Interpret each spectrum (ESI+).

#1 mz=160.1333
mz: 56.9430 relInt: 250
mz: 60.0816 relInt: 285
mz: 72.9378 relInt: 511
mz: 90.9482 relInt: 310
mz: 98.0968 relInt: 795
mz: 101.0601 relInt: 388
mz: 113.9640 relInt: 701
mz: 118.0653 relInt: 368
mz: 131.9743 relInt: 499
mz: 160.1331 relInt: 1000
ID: Best ion formula, uncertain: C8H18NO2+. Eluted at 277 s.

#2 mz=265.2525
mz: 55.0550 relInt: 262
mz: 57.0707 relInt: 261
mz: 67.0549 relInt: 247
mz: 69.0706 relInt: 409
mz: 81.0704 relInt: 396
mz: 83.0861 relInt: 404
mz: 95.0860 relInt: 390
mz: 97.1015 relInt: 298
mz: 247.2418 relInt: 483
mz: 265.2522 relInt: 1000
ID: Ion formula C18H33O+; adduct and structure open. (p = 1.00). Eluted at 271 s.
Assigned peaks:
- m/z 265.2522 precursor
- m/z 97.1015 C7H13+
- m/z 95.0860 C7H11+
- m/z 83.0861 C6H11+
- m/z 81.0704 C6H9+
- m/z 69.0706 C5H9+
- m/z 67.0549 C5H7+
- m/z 57.0707 C4H9+
- m/z 55.0550 C4H7+

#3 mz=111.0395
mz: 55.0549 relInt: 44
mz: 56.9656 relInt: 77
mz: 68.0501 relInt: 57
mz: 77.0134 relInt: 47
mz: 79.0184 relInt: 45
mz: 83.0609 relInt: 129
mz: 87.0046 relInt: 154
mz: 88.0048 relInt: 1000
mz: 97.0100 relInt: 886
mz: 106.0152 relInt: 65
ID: Unknown. Eluted at 301 s.

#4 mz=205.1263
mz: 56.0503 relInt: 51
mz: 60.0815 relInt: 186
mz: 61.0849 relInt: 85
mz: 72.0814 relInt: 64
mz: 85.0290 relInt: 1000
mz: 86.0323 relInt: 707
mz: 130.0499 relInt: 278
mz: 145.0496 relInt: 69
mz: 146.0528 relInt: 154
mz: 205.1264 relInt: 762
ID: Ion formula C9H18NO4+; adduct and structure open. What was isolated is the M+1 isotope of that ion. (p = 0.98). Eluted at 79 s.

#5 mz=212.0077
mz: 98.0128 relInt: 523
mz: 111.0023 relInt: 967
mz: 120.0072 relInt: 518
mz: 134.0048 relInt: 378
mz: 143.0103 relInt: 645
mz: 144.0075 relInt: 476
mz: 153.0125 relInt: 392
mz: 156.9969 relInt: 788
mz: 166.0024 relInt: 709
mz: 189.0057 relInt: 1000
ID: Precursor loses CH2O2 to 166.0024. Eluted at 81 s.

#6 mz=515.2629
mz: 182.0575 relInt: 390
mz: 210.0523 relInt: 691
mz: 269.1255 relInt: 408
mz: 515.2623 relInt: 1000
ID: Best ion formula, uncertain: C28H36N4NaO4+. (p = 0.53). Eluted at 305 s.
Assigned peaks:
- m/z 515.2623 precursor
- m/z 269.1255 C11H17N4O4+

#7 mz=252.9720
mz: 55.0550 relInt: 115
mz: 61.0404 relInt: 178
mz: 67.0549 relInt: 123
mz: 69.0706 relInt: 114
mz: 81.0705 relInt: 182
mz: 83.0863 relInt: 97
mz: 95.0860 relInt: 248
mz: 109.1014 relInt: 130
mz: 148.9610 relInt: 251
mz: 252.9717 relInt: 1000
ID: Not annotated. Eluted at 82 s.

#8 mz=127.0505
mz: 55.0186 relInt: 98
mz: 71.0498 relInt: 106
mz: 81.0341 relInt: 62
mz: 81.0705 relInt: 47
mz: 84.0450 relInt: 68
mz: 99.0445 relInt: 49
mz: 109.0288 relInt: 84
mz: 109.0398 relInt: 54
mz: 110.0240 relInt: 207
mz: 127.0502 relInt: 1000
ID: Likely Thymine, Cc1cnc(O)nc1O (C5H6N2O2, [M+H]+). (p = 0.88). Eluted at 277 s.
Assigned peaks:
- m/z 127.0502 precursor
- m/z 110.0240 C5H4NO2+
- m/z 109.0398 C5H5N2O+
- m/z 84.0450 C4H6NO+
- m/z 71.0498 C4H7O+
- m/z 55.0186 C3H3O+
Chance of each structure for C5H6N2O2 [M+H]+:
- Thymine, Cc1cnc(O)nc1O: 88%
- not listed: 12%

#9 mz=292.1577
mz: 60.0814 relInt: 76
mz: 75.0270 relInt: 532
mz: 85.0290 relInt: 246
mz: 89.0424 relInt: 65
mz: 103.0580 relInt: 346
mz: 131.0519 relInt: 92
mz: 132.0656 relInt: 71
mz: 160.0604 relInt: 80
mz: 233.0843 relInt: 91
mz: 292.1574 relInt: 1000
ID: Best ion formula, uncertain: C13H26NO4S+. (p = 0.76). Eluted at 310 s.
Assigned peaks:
- m/z 292.1574 precursor
- m/z 233.0843 C10H17O4S+
- m/z 160.0604 C6H10NO4+
- m/z 132.0656 C5H10NO3+
- m/z 103.0580 C5H11S+
- m/z 89.0424 C4H9S+
- m/z 85.0290 C4H5O2+
- m/z 75.0270 C3H7S+
- m/z 60.0814 C3H10N+

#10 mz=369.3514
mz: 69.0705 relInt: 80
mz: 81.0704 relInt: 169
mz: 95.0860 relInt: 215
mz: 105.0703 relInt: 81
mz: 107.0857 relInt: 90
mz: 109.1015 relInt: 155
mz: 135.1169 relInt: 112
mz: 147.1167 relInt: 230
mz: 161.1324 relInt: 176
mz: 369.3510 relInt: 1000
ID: By mass alone: 135.1169 C10H15+, 109.1015 C8H13+, 107.0857 C8H11+, 105.0703 C8H9+, 95.0860 C7H11+, 81.0704 C6H9+, 69.0705 C5H9+. Eluted at 332 s.

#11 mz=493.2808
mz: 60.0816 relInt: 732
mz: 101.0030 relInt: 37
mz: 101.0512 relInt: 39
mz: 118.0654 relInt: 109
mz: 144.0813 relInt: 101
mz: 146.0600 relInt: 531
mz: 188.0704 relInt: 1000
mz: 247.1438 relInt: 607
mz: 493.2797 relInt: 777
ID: Possibly a dimer of the ion at 247.1438. By mass alone: 144.0813 C10H10N+, 118.0654 C8H8N+. Eluted at 305 s.

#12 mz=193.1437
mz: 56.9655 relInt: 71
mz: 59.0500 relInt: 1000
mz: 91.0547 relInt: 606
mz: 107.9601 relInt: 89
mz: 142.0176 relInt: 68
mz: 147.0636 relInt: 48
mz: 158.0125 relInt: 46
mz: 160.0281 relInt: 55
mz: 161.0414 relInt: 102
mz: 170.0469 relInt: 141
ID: Ion C9H21O4+, likely [M+H]+ of C9H20O4; structure open. Class: Organooxygen compounds. This scan alone may not settle the call. (p = 0.91). Eluted at 311 s.
Assigned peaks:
- m/z 91.0547 C7H7+
- m/z 59.0500 C3H7O+
Chance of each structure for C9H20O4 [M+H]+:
- 2-[2-(2-hydroxypropoxy)propoxy]propan-1-ol, CC(O)COC(C)COC(C)CO: 30%
- 3-[3-(3-hydroxypropoxy)propoxy]propan-1-ol, OCCCOCCCOCCCO: 6%
- not listed: 64%

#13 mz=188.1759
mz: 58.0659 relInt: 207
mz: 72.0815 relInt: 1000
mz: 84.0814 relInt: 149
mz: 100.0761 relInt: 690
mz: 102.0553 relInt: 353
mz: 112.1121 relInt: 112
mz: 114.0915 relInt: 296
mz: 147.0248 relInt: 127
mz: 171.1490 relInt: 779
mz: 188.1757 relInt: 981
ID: Likely N1-Acetylspermidine, CC(=O)NCCCNCCCCN (C9H21N3O, [M+H]+). (p = 0.86). Eluted at 51 s.
Assigned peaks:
- m/z 188.1757 precursor
- m/z 171.1490 C9H19N2O+
- m/z 114.0915 C6H12NO+
- m/z 112.1121 C7H14N+
- m/z 100.0761 C5H10NO+
- m/z 84.0814 C5H10N+
- m/z 72.0815 C4H10N+
- m/z 58.0659 C3H8N+
Chance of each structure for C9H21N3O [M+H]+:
- N1-Acetylspermidine, CC(=O)NCCCNCCCCN: 86%
- not listed: 14%

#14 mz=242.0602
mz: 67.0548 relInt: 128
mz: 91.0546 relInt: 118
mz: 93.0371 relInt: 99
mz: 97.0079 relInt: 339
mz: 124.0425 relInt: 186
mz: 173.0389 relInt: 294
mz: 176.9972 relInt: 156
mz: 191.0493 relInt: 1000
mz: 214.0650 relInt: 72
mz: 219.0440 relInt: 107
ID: By mass alone: 91.0546 C7H7+, 67.0548 C5H7+. Eluted at 330 s.

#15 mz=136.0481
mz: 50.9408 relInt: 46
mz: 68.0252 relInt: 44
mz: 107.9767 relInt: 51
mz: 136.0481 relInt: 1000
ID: Best ion formula, uncertain: C4H7N3NaO+. Eluted at 53 s.

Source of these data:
Species: Homo sapiens
Study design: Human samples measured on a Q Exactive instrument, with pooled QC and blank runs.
Method: Q Exactive
Study: data grenoble-08-06-2020-blabla
